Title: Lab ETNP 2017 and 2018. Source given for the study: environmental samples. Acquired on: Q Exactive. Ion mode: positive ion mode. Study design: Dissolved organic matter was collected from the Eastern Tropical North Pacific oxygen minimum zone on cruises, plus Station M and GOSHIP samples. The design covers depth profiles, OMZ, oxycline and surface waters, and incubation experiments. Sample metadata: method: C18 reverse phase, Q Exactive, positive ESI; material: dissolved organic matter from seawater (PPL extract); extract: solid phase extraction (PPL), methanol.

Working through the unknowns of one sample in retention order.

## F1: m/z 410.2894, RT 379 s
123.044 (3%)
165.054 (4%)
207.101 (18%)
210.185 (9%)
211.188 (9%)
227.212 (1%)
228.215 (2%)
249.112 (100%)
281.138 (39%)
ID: Formula candidates: C23H40NO5+ (score 0.18, explains 53%). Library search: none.

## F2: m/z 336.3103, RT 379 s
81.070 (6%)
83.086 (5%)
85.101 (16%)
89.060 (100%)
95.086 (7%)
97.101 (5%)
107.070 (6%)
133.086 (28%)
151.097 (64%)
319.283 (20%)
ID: Precursor loses NH3 to 319.283. [M+NH4]+ of C18H38O4; probably Triethylene Glycol Monododecyl Ether, CCCCCCCCCCCCOCCOCCOCCO or a near isomer. Likely class: Organooxygen compounds.
Chance of each structure for C18H38O4 [M+NH4]+: Triethylene Glycol Monododecyl Ether, CCCCCCCCCCCCOCCOCCOCCO, p=0.71; 2-[2-[2-(10-methylundecoxy)ethoxy]ethoxy]ethanol, CC(C)CCCCCCCCCOCCOCCOCCO, p=0.06; 2-[2-[2-(3-methylundecoxy)ethoxy]ethoxy]ethanol, CCCCCCCCC(C)CCOCCOCCOCCO, p=0.05; 2-[2-[2-(9-methylundecoxy)ethoxy]ethoxy]ethanol, CCC(C)CCCCCCCCOCCOCCOCCO, p=0.04; 2-[2-[2-(5-methylundecoxy)ethoxy]ethoxy]ethanol, CCCCCCC(C)CCCCOCCOCCOCCO, p=0.03; other, p=0.11

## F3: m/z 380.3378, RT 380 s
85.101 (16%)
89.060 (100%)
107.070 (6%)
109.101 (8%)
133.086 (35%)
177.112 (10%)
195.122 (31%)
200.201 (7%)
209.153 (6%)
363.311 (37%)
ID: Precursor loses NH3 to 363.311. [M+NH4]+ of C20H42O5; probably 3,6,9,12-Tetraoxatetracosan-1-ol, CCCCCCCCCCCCOCCOCCOCCOCCO or a near isomer. Likely class: Organooxygen compounds.
Chance of each structure for C20H42O5 [M+NH4]+: 3,6,9,12-Tetraoxatetracosan-1-ol, CCCCCCCCCCCCOCCOCCOCCOCCO, p=0.81; 2-[2-[2-[2-(3-methylundecoxy)ethoxy]ethoxy]ethoxy]ethanol, CCCCCCCCC(C)CCOCCOCCOCCOCCO, p=0.06; other, p=0.13

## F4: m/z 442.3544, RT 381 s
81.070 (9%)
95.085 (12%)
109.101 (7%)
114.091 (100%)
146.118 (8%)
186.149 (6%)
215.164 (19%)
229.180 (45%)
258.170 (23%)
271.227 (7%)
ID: [M+H]+ of C25H47NO5; a weak lead is 6-[(18-methoxy-18-oxooctadecanoyl)amino]hexanoic acid, COC(=O)CCCCCCCCCCCCCCCCC(=O)NCCCCCC(=O)O or something close to it. This scan alone may not settle the call.
Chance of each structure for C25H47NO5 [M+H]+: 6-[(18-methoxy-18-oxooctadecanoyl)amino]hexanoic acid, COC(=O)CCCCCCCCCCCCCCCCC(=O)NCCCCCC(=O)O, p=0.64; other, p=0.36

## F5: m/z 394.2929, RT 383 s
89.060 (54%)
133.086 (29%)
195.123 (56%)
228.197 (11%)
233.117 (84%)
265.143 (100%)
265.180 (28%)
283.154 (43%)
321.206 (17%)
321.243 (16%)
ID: Low-mass fragments fit 133.086 C6H13O3+, 89.060 C4H9O2+. Possible markers: 133.086 (polyethylene glycol unit), 89.060 (polyethylene glycol unit). No confident formula. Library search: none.

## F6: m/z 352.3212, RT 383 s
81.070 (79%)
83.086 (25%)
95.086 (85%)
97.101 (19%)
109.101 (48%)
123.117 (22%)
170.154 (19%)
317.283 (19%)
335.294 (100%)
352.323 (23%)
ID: Precursor loses NH3 to 335.294. Tentatively the lipid FA 22:3 (C22H38O2, [M+NH4]+).

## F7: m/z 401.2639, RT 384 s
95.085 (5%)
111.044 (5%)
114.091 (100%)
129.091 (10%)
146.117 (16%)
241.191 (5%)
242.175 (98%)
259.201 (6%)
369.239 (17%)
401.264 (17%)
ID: [M+H]+ of C20H36N2O6; a weak lead is COC(=O)CCCCCNC(=O)CCCCC(=O)NCCCCCC(=O)OC or something close to it. Likely class: Fatty Acyls.

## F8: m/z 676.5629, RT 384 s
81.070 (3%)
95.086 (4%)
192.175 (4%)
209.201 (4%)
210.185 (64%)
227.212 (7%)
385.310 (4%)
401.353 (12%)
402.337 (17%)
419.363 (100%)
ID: Formula candidates: C40H74N3O5+ (score 0.46, explains 95%). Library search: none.

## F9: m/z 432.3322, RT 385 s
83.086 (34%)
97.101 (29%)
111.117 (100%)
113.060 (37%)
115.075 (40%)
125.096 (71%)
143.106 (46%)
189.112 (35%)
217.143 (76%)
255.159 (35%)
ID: Best ion formula, uncertain: C23H46NO6+.

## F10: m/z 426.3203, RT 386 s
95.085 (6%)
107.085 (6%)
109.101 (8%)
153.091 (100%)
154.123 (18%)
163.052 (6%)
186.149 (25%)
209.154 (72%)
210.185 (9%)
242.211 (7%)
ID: Low-mass fragments fit 154.123 C9H16NO+, 109.101 C8H13+, 107.085 C8H11+, 95.085 C7H11+. Formula candidates: C24H44NO5+ (score 0.72, explains 96%). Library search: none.

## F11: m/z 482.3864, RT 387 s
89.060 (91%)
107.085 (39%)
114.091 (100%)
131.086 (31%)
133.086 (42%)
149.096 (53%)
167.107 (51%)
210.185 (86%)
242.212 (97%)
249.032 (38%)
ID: Best ion formula, uncertain: C28H52NO5+. This scan alone may not settle the call.

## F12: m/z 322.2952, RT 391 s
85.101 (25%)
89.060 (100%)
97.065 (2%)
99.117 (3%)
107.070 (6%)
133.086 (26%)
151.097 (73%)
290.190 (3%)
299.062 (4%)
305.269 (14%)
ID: Precursor loses NH3 to 305.269. [M+NH4]+ of C17H36O4; a weak lead is 2-[2-(2-undecoxyethoxy)ethoxy]ethanol, CCCCCCCCCCCOCCOCCOCCO or something close to it. Likely class: Organooxygen compounds.
Chance of each structure for C17H36O4 [M+NH4]+: 2-[2-(2-undecoxyethoxy)ethoxy]ethanol, CCCCCCCCCCCOCCOCCOCCO, p=0.69; 2-[2-[2-(9-methyldecoxy)ethoxy]ethoxy]ethanol, CC(C)CCCCCCCCOCCOCCOCCO, p=0.07; other, p=0.24

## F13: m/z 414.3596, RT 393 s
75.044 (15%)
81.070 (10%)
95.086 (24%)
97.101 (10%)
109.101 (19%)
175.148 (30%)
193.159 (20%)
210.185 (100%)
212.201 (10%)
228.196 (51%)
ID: Best ion formula, uncertain: C24H48NO4+.

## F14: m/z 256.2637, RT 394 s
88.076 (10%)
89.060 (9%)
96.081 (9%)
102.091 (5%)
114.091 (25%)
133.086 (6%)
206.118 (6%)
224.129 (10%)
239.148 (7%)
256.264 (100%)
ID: Best ion formula, uncertain: C16H34NO+.
Chance of each structure for C16H33NO [M+H]+: N,N-dimethyltetradecanamide, CCCCCCCCCCCCCC(=O)N(C)C, p=0.04; Palmitamide, CCCCCCCCCCCCCCCC(N)=O, p=0.03; N-(12-methyltridecyl)acetamide, CC(=O)NCCCCCCCCCCCC(C)C, p=0.03; other, p=0.90

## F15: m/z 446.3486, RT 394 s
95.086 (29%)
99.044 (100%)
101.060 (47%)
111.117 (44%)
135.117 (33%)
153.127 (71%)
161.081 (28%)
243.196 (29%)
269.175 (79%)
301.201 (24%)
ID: C24H48NO6+; most likely C24H44O6 as [M+NH4]+. No structure assigned.
